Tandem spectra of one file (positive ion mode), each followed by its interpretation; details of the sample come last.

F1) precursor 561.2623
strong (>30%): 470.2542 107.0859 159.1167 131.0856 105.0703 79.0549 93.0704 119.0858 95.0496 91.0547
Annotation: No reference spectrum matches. Ranked ion formulas (unconfirmed): C29H41N2O7S+ (95% of fragment height). By mass alone: 159.1167 C12H15+, 131.0856 C10H11+, 119.0858 C9H11+, 107.0859 C8H11+, 105.0703 C8H9+, 95.0496 C6H7O+, 93.0704 C7H9+, 91.0547 C7H7+. Elutes at 549 s.

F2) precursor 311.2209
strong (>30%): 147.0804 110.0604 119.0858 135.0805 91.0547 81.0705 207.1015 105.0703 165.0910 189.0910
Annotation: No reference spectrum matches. Formula: undetermined. By mass alone: 135.0805 C9H11O+, 119.0858 C9H11+, 110.0604 C6H8NO+, 105.0703 C8H9+, 91.0547 C7H7+, 81.0705 C6H9+. Elutes at 550 s.

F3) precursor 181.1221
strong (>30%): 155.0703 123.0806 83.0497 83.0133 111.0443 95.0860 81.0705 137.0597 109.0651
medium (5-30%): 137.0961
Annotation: Composition C11H17O2+; not identified further. Estimated probability 0.99. Elutes at 552 s.
Peak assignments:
  137.0961 C9H13O+ (C2H4O lost)
  137.0597 C8H9O2+ (C3H8 lost)
  123.0806 C8H11O+ (C3H6O lost)
  111.0443 C6H7O2+ (C5H10 lost)
  109.0651 C7H9O+ (C4H8O lost)
  95.0860 C7H11+ (C4H6O2 lost)
  83.0497 C5H7O+ (C6H10O lost)
  83.0133 C4H3O2+ (C7H14 lost)
  81.0705 C6H9+

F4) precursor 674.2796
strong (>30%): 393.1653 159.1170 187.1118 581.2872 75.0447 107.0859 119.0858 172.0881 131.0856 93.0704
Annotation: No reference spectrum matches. Formula: undetermined. By mass alone: 159.1170 C12H15+, 131.0856 C10H11+, 119.0858 C9H11+, 107.0859 C8H11+, 93.0704 C7H9+. Elutes at 553 s.

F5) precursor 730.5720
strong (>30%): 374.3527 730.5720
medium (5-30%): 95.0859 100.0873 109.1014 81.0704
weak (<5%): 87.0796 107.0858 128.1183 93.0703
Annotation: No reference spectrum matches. Formula: undetermined. By mass alone: 109.1014 C8H13+, 100.0873 C4H10N3+, 95.0859 C7H11+, 81.0704 C6H9+. Elutes at 554 s.

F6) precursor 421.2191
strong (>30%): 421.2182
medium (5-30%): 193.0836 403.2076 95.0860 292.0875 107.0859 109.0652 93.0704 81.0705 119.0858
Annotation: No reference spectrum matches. Formula: undetermined. By mass alone: 119.0858 C9H11+, 109.0652 C7H9O+, 107.0859 C8H11+, 95.0860 C7H11+, 93.0704 C7H9+. Elutes at 556 s.

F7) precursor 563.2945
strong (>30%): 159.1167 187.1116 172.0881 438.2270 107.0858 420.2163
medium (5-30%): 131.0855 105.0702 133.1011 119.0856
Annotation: Likely formula C29H42N2O9 ([M+H]+, ion C29H43N2O9+). Estimated probability 0.79. Elutes at 561 s.
Peak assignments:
  438.2270 C26H32NO5+
  187.1116 C13H15O+
  172.0881 C12H12O+•
  159.1167 C12H15+
  133.1011 C10H13+
  131.0855 C10H11+
  119.0856 C9H11+
  107.0858 C8H11+
  105.0702 C8H9+
Ranked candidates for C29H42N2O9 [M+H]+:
  COC1C=CC=C(C)C(O)=Nc2cc(O)cc(c2O)C(OC)C(C)CC(OC)C(O)C(C)C=C(C)C1OC(N)=O (0.11)
  COC1=C2CC(C)CC(OC)C(O)C(C)C=C(C)C(OC(N)=O)C(OC)C=CC=C(C)C(=O)NC(=CC1O)C2=O (0.07)
  none of these (0.82)

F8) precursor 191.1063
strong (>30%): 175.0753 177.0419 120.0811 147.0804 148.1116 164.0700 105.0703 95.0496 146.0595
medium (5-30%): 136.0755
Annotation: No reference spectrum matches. Formula: undetermined. By mass alone: 147.0804 C10H11O+, 136.0755 C8H10NO+, 120.0811 C8H10N+, 105.0703 C8H9+, 95.0496 C6H7O+. Elutes at 561 s.

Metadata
Species: Streptomyces sp. 11-1-2
Mass spectrometer: Q Exactive
Time: 14 days
Material: agar culture ethyl acetate extract
Medium: yeast extract-malt extract-starch agar
Genotype: wild type
Strain: 11-1-2
Dataset: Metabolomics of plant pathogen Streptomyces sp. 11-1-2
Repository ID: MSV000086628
